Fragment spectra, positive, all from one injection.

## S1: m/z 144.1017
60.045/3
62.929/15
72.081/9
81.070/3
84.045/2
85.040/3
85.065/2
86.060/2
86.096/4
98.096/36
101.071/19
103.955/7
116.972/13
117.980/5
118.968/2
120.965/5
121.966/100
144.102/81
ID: Ion formula probably C7H14NO2+. Some main peaks are unassigned, so the spectrum may be mixed. Elutes at 397 s.

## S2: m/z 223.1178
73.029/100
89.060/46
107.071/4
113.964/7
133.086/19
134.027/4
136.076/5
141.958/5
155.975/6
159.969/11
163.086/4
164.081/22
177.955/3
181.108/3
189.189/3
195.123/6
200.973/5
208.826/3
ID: Likely 2-[2-[2-(2-hydroxyethoxy)ethoxy]ethoxy]ethyl formate, O=COCCOCCOCCOCCO (C9H18O6, [M+H]+). Class: Carboxylic acids and derivatives. This scan alone may not settle the call. Elutes at 400 s.
Fragment ions: 73.029 C3H5O2+ (loss of C6H14O4); 89.060 C4H9O2+ from *CCOCCO; 133.086 C6H13O3+ from *CCOCCOCCO; 195.123 C8H19O5+ (loss of CO)
Possible structures for C9H18O6 [M+H]+ (probability): 2-[2-[2-(2-hydroxyethoxy)ethoxy]ethoxy]ethyl formate, O=COCCOCCOCCOCCO: 72%; other: 28%

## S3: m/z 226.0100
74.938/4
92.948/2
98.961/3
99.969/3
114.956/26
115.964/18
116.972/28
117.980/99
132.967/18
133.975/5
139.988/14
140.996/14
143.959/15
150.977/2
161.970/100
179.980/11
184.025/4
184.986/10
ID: Reads as inorganic or metal-containing ion. Elutes at 402 s.

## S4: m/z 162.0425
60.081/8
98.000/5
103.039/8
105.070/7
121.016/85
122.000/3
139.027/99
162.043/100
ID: Probably not a sample metabolite as such: calcium adduct ion, CaC2H10N4O2+. Elutes at 402 s.

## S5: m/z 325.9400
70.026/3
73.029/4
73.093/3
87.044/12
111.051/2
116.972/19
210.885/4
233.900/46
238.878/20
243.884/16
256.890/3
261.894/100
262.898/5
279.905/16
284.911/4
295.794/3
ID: Reads as inorganic or metal-containing ion. Elutes at 407 s.

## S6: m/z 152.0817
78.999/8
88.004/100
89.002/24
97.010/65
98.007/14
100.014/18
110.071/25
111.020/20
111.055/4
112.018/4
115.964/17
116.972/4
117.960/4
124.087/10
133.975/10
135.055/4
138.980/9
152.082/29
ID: Ion formula probably C7H10N3O+. Elutes at 408 s.

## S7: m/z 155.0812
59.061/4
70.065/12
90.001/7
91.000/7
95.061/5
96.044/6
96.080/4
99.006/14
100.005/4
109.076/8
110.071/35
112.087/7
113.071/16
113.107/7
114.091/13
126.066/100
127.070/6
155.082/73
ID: Likely formula C7H10N2O2 ([M+H]+, ion C7H11N2O2+). Elutes at 408 s.

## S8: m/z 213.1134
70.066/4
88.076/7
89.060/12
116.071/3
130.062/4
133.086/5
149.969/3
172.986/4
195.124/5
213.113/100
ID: Ion formula probably C12H13N4+. This ion alone may not settle the call. Elutes at 408 s.

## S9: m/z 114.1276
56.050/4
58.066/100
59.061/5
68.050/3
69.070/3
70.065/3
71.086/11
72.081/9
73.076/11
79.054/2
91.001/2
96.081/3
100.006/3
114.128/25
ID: Likely formula C7H15N ([M+H]+, ion C7H16N+). Elutes at 410 s.
Fragment ions: 56.050 C3H6N+ (loss of C4H10); 58.066 C3H8N+ (loss of C4H8); 71.086 C5H11+ (loss of C2H5N); 72.081 C4H10N+ (loss of C3H6); 114.128 precursor

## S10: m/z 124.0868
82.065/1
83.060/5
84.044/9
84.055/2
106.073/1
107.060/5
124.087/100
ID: Ion formula C6H10N3+; adduct and structure open. Class: Diazines. Elutes at 411 s.
Fragment ions: 82.065 C5H8N+ (loss of CH2N2); 83.060 C4H7N2+ (loss of C2H3N); 84.055 C3H6N3+ (loss of C3H4); 107.060 C6H7N2+ (loss of NH3); 124.087 precursor

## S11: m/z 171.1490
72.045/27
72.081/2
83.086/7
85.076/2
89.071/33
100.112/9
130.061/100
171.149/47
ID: Likely formula C9H18N2O ([M+H]+, ion C9H19N2O+). Elutes at 413 s.

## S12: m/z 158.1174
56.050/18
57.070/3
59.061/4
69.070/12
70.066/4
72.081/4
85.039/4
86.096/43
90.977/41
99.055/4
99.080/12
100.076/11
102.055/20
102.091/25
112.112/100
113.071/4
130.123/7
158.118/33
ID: Likely formula C8H15NO2 ([M+H]+, ion C8H16NO2+). Class: Carboxylic acids and derivatives. Elutes at 413 s.
Fragment ions: 56.050 C3H6N+ (loss of C5H10O2); 69.070 C5H9+ (loss of C3H7NO2); 70.066 C4H8N+ (loss of C4H8O2); 72.081 C4H10N+ (loss of C4H6O2); 86.096 C5H12N+ (loss of C3H4O2); 99.080 C6H11O+ (loss of C2H5NO); 100.076 C5H10NO+ (loss of C3H6O); 102.055 C4H8NO2+ (loss of C4H8); 102.091 C5H12NO+ (loss of C3H4O); 112.112 C7H14N+ (loss of CH2O2); 130.123 C7H16NO+ (loss of CO); 158.118 precursor
Possible structures for C8H15NO2 [M+H]+ (probability): 2-(ethenylamino)-4-methylpentanoic acid, C=CNC(CC(C)C)C(=O)O: 7%; 2-methyl-4-(2-methylpropyl)-1,3-oxazolidin-5-one, CC(C)CC1NC(C)OC1=O: 7%; other: 86%

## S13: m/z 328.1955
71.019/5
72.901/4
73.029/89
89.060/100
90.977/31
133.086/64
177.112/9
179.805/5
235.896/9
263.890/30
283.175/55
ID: Likely O=COCCOCCOCCOCCOCCOCCO (C13H26O8, [M+NH4]+). Class: Carboxylic acids and derivatives. Elutes at 413 s.
Fragment ions: 73.029 C3H5O2+; 89.060 C4H9O2+ from *CCOCCO; 133.086 C6H13O3+ from *CCOCCOCCO; 177.112 C8H17O4+ from *CCOCCOCCOCCO; 283.175 C12H27O7+ (loss of CH3NO)
Possible structures for C13H26O8 [M+NH4]+ (probability): O=COCCOCCOCCOCCOCCOCCO: 73%; other: 27%

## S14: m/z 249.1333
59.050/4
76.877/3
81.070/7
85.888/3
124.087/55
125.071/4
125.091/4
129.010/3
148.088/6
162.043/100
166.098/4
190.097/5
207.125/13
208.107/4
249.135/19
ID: Ion formula probably C12H17N4O2+. This ion alone may not settle the call. Elutes at 414 s.
Fragment ions: 59.050 C3H7O+ (loss of C9H10N4O); 81.070 C6H9+ (loss of C6H8N4O2); 124.087 C6H10N3+ (loss of C6H7NO2); 148.088 C8H10N3+ (loss of C4H7NO2); 162.043 C8H6N2O2+•; 166.098 C8H12N3O+ (loss of C4H5NO); 190.097 C10H12N3O+ (loss of C2H5NO); 208.107 C10H14N3O2+ (loss of C2H3N); 249.135 precursor

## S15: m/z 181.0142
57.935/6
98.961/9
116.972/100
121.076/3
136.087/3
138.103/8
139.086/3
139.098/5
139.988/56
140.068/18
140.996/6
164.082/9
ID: Reads as inorganic or metal-containing ion. Elutes at 414 s.

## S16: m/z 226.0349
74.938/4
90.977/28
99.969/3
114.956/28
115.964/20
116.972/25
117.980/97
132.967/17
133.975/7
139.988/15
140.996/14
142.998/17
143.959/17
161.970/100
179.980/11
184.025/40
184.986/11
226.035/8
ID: Reads as inorganic or metal-containing ion. Elutes at 414 s.

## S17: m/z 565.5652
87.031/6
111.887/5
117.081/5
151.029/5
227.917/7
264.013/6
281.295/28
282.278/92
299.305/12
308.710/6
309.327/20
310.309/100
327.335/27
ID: [M+H]+ of C36H72N2O2; probably N-[2-(hexadecanoylamino)ethyl]octadecanamide, CCCCCCCCCCCCCCCCCC(=O)NCCNC(=O)CCCCCCCCCCCCCCC or a near isomer. Class: Fatty Acyls. Elutes at 415 s.
Fragment ions: 281.295 C18H37N2+; 282.278 C18H36NO+; 299.305 C18H39N2O+; 309.327 C20H41N2+; 310.309 C20H40NO+; 327.335 C20H43N2O+
Possible structures for C36H72N2O2 [M+H]+ (probability): N-[2-(hexadecanoylamino)ethyl]octadecanamide, CCCCCCCCCCCCCCCCCC(=O)NCCNC(=O)CCCCCCCCCCCCCCC: 73%; other: 27%

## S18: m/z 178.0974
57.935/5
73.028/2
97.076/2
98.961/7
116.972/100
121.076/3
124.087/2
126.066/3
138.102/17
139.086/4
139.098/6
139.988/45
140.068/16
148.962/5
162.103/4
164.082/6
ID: Ion formula probably C9H12N3O+. This scan alone may not settle the call. Some main peaks are unassigned, so the spectrum may be mixed. Elutes at 415 s.

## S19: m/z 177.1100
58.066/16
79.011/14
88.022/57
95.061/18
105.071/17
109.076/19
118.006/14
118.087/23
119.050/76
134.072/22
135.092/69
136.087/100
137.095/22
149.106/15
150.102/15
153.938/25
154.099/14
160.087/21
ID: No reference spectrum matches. No confident formula. Low-mass fragments fit 118.087 C5H12NO2+, 109.076 C6H9N2+, 95.061 C5H7N2+, 58.066 C3H8N+. Elutes at 415 s.

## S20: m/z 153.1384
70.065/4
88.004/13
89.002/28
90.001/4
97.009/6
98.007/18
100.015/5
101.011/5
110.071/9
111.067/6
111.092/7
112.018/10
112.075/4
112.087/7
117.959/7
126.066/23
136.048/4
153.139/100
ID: Ion formula probably C9H17N2+. This scan alone may not settle the call. Elutes at 417 s.

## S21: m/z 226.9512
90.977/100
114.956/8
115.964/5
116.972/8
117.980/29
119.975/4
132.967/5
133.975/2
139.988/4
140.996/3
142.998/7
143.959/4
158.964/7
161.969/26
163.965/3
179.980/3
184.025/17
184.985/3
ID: Reads as inorganic or metal-containing ion. Elutes at 418 s.

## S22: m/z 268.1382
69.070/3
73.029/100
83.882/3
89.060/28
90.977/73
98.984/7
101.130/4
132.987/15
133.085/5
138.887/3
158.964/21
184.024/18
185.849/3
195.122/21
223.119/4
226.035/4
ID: Likely formula C10H18O7 ([M+NH4]+, ion C10H22NO7+). Class: Carboxylic acids and derivatives. This scan alone may not settle the call. Elutes at 419 s.
Fragment ions: 73.029 C3H5O2+ (loss of C7H17NO5); 89.060 C4H9O2+ (loss of C6H13NO5); 133.085 C6H13O3+ (loss of C4H9NO4); 195.122 C8H19O5+ (loss of C2H3NO2)
Possible structures for C10H18O7 [M+NH4]+ (probability): 2-[2-[2-(2-formyloxyethoxy)ethoxy]ethoxy]ethyl formate, O=COCCOCCOCCOCCOC=O: 40%; O=CC(=O)OCCOCCOCCOCCO (in silico): 5%; other: 55%

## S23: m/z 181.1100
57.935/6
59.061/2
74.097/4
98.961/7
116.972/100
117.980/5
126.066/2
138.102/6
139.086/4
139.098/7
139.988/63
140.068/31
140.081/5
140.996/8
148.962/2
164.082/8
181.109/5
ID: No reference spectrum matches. No confident formula. Low-mass fragments fit 140.081 C6H10N3O+, 139.098 C6H11N4+. Elutes at 419 s.

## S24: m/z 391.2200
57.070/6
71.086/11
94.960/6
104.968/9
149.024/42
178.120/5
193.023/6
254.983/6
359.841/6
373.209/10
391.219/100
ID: Tentatively O=C(O)CCCCCCC1C(=O)NC(=O)N1CCC(O)C1CCCCC1 (C19H32N2O5, [M+Na]+). Elutes at 421 s.
Fragment ions: 57.070 C4H9+; 71.086 C5H11+; 149.024 C8H5O3+; 178.120 C9H17NNaO+; 373.209 C19H30N2NaO4+ (loss of H2O); 391.219 precursor
Possible structures for C19H32N2O5 [M+Na]+ (probability): O=C(O)CCCCCCC1C(=O)NC(=O)N1CCC(O)C1CCCCC1: 55%; O=C(O)CCCCCCc1c(O)[nH]c(=O)n1CCC(O)C1CCCCC1: 18%; other: 27%

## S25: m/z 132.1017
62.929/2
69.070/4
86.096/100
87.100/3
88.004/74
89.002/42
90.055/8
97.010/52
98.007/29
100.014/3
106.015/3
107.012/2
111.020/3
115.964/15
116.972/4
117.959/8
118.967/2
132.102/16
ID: [M+H]+ of C6H13NO2; a weak lead is Leucine, CC(C)CC(N)C(=O)O or something close to it. Some main peaks are unassigned, so the spectrum may be mixed. Elutes at 422 s.

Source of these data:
Source given for the study: environmental samples
Mass spectrometer: Q Exactive
Preparation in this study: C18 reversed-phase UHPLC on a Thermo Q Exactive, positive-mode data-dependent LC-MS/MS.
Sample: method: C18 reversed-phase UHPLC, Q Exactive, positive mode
Dataset: EMP 500 Metabolomics
Keywords: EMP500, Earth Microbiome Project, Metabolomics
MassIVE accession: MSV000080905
